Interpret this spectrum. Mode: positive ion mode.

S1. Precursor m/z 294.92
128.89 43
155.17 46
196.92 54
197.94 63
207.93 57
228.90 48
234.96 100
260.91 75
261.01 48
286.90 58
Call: Reads as inorganic or metal-containing ion. It comes off at 770 s.

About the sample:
Species: Mus musculus
Instrument: maXis
Material: serum
Project: Autism MIA mouse model 20140808
MassIVE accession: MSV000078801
